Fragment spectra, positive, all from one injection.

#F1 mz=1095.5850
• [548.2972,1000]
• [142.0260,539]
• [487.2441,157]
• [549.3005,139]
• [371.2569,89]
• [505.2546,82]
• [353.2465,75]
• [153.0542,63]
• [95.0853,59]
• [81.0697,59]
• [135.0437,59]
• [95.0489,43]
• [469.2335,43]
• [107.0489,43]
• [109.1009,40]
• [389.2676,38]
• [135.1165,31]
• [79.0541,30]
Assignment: Tentative composition C52H93N2O18P2+. Another ion of the same compound would help confirm this. Some main peaks are unassigned, so the spectrum may be mixed. Elutes at 310 s.

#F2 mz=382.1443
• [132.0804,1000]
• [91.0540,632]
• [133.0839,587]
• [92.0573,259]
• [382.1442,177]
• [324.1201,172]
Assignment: By mass alone: 132.0804 C9H10N+, 91.0540 C7H7+. Tentative formulas, best first: C13H24N3O10+ (64% of fragment height). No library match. Elutes at 310 s.

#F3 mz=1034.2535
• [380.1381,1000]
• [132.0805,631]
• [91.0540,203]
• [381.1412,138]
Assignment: By mass alone: 132.0805 C9H10N+, 91.0540 C7H7+. No confident formula. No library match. Elutes at 311 s.

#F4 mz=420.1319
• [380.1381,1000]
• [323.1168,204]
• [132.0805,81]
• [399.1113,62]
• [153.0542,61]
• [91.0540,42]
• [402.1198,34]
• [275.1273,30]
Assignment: By mass alone: 153.0542 C8H9O3+, 132.0805 C9H10N+. Tentative formulas, best first: C17H28NO7P2+ (82% of fragment height). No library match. Elutes at 311 s.

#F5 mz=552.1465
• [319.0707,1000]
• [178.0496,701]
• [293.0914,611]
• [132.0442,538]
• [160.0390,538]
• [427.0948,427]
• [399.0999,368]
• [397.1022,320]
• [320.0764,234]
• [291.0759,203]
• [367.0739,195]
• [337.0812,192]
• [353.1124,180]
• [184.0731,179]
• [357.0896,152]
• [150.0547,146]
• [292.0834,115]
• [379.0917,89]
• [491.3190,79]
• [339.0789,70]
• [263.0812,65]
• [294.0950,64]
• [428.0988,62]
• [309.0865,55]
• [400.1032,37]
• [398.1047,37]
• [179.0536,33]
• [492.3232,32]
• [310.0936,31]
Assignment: [M+NH4]+ of C24H26N2O8S2; a weak lead is LL-S 88beta, CSC12CC3=COC=CC(OC(C)=O)C3N1C(=O)C1(SC)CC3=COC=CC(OC(C)=O)C3N1C2=O or something close to it. Class: Carboxylic acids and derivatives. Confidence 0.51. Elutes at 314 s.
Ranked candidates for C24H26N2O8S2 [M+NH4]+: LL-S 88beta, CSC12CC3=COC=CC(OC(C)=O)C3N1C(=O)C1(SC)CC3=COC=CC(OC(C)=O)C3N1C2=O 0.26 | CSC12CC3C(=O)C=CC(OC(C)=O)C3N1C(=O)C1(SC)CC3C(=O)C=CC(OC(C)=O)C3N1C2=O 0.06 | not listed 0.68
Peak formulas, by exact mass: 132.0442 C8H6NO+ | 150.0547 C8H8NO2+ | 160.0390 C9H6NO2+ | 178.0496 C9H8NO3+ | 184.0731 C9H12O4+• | 263.0812 C16H11N2O2+ | 291.0759 C17H11N2O3+ | 293.0914 C17H13N2O3+ | 309.0865 C17H13N2O4+ | 319.0707 C12H17NO7S+• | 339.0789 C18H15N2O3S+ | 357.0896 C18H17N2O4S+ (loss of C6H13NO4S) | 367.0739 C19H15N2O4S+ (loss of C5H15NO4S) | 379.0917 C21H19N2OS2+ (loss of C3H11NO7) | 399.0999 C20H19N2O5S+ (loss of C4H11NO3S) | 427.0948 C21H19N2O6S+ (loss of C3H11NO2S)

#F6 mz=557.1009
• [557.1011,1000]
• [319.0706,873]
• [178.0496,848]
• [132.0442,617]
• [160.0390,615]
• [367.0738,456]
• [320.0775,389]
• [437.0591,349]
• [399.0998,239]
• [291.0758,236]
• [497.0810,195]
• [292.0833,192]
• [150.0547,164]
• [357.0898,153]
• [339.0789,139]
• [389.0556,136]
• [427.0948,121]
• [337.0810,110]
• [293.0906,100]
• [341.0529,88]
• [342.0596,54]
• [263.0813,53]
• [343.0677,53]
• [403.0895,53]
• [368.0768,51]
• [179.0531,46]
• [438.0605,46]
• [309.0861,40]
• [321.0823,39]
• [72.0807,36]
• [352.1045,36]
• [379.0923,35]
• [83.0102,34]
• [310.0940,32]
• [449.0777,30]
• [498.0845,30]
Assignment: [M+Na]+ of C24H26N2O8S2; a weak lead is LL-S 88beta, CSC12CC3=COC=CC(OC(C)=O)C3N1C(=O)C1(SC)CC3=COC=CC(OC(C)=O)C3N1C2=O or something close to it. Class: Carboxylic acids and derivatives. Another ion of the same compound would help confirm this. Confidence 0.50. Elutes at 314 s.
Peak formulas, by exact mass: 72.0807 C4H10N+ | 132.0442 C8H6NO+ | 150.0547 C8H8NO2+ | 178.0496 C9H8NO3+ | 291.0758 C17H11N2O3+ | 292.0833 C17H12N2O3+• | 293.0906 C17H13N2O3+ | 309.0861 C17H13N2O4+ | 319.0706 C18H11N2O4+ | 343.0677 C18H12N2NaO4+ | 389.0556 C19H14N2NaO4S+ (loss of C5H12O4S) | 399.0998 C20H19N2O5S+ (loss of C4H7NaO3S) | 437.0591 C20H18N2NaO4S2+ (loss of C4H8O4) | 497.0810 C22H22N2NaO6S2+ (loss of C2H4O2) | 557.1011 precursor

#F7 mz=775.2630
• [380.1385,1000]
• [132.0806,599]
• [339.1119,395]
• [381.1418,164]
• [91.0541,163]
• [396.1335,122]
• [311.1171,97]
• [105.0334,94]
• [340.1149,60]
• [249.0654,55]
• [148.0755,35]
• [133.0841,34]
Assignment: By mass alone: 132.0806 C9H10N+, 91.0541 C7H7+. No confident formula. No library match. Elutes at 315 s.

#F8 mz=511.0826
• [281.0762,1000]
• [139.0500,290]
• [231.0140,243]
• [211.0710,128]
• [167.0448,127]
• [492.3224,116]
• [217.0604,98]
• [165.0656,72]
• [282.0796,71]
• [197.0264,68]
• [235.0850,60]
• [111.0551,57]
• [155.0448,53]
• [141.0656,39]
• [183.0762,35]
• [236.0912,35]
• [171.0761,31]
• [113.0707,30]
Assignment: By mass alone: 155.0448 C6H7N2O3+, 139.0500 C6H7N2O2+, 111.0551 C5H7N2O+. No confident formula. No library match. Elutes at 315 s.

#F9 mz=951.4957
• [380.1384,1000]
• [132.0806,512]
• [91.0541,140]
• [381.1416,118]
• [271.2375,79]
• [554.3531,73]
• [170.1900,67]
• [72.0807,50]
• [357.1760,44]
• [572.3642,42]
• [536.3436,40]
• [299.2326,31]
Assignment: By mass alone: 170.1900 C11H24N+, 132.0806 C9H10N+, 91.0541 C7H7+, 72.0807 C4H10N+. No confident formula. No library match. Elutes at 316 s.

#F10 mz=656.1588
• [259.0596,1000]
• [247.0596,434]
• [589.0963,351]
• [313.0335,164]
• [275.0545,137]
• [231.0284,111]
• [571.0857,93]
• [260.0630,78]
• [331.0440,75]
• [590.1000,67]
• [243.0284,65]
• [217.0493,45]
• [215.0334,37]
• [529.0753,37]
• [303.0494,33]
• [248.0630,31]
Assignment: Ion C31H30NO15+, likely [M+NH4]+ of C31H26O15; structure open. Another ion of the same compound would help confirm this. Confidence 0.70. Elutes at 316 s.
Peak formulas, by exact mass: 217.0493 C12H9O4+ | 231.0284 C12H7O5+ | 243.0284 C13H7O5+ | 247.0596 C13H11O5+ | 259.0596 C14H11O5+ | 275.0545 C14H11O6+ | 313.0335 C16H9O7+ | 331.0440 C16H11O8+ | 571.0857 C30H19O12+ (loss of CH11NO3) | 589.0963 C30H21O13+ (loss of CH9NO2)

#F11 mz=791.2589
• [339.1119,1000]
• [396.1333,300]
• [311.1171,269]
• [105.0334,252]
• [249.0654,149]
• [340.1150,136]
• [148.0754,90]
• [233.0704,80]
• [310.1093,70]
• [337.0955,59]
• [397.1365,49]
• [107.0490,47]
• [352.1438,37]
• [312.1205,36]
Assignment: Likely CN1C(=O)c2ccccc2-n2c(nc3ccccc3c2=O)C12OC2c1ccccc1 (C24H17N3O3, [2M+H]+). Another ion of the same compound would help confirm this. Confidence 0.74. Elutes at 317 s.
Peak formulas, by exact mass: 105.0334 C7H5O+ benzoyl | 107.0490 C7H7O+ | 148.0754 C9H10NO+ | 233.0704 C15H9N2O+ | 249.0654 C15H9N2O2+ | 311.1171 C21H15N2O+ | 339.1119 C22H15N2O2+ | 396.1333 C24H18N3O3+

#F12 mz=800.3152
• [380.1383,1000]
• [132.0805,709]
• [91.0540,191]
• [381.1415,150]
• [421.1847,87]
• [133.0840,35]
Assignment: By mass alone: 132.0805 C9H10N+, 91.0540 C7H7+. No confident formula. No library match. Elutes at 317 s.

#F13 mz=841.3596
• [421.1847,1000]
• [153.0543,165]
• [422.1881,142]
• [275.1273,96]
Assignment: Tentative composition C44H57O16+. Another ion of the same compound would help confirm this. Confidence 0.55. Elutes at 319 s.
Peak formulas, by exact mass: 153.0543 C8H9O3+ | 275.1273 C16H19O4+ | 421.1847 C22H29O8+

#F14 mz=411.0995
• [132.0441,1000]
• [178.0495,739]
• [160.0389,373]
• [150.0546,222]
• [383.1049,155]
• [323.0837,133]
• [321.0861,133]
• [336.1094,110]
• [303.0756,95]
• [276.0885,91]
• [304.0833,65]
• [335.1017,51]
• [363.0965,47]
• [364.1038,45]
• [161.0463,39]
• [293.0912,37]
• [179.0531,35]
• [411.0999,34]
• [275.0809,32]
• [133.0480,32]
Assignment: Tentative composition C21H19N2O5S+. Confidence 0.78. Elutes at 319 s.
Peak formulas, by exact mass: 132.0441 C8H6NO+ | 150.0546 C8H8NO2+ | 160.0389 C9H6NO2+ | 178.0495 C9H8NO3+ | 303.0756 C18H11N2O3+ (loss of C3H8O2S) | 321.0861 C18H13N2O4+ (loss of C3H6OS) | 323.0837 C18H15N2O2S+ (loss of C3H4O3) | 335.1017 C19H15N2O4+ (loss of C2H4OS) | 336.1094 C19H16N2O4+• | 363.0965 C20H15N2O5+ (loss of CH4S) | 383.1049 C20H19N2O4S+ (loss of CO) | 411.0999 precursor

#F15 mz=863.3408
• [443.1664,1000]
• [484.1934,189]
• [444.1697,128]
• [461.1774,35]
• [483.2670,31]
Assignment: Tentative composition C44H56NaO16+. Another ion of the same compound would help confirm this. Confidence 0.61. Elutes at 319 s.
Peak formulas, by exact mass: 443.1664 C22H28NaO8+ | 484.1934 C23H32O11+•

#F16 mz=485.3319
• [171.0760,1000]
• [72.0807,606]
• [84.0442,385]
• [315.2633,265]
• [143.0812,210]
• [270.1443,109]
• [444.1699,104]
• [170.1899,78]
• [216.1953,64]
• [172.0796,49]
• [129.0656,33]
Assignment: By mass alone: 171.0760 C7H11N2O3+, 170.1899 C11H24N+, 143.0812 C6H11N2O2+, 84.0442 C4H6NO+, 72.0807 C4H10N+. Tentative formulas, best first: C24H45N4O6+ (87% of fragment height). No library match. Elutes at 320 s.

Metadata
Organism listed for the study: Alternaria
Mass spectrometer: Q Exactive
This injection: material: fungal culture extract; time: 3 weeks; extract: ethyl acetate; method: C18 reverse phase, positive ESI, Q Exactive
Dataset: Chemical and Genetic Fungal Diversity
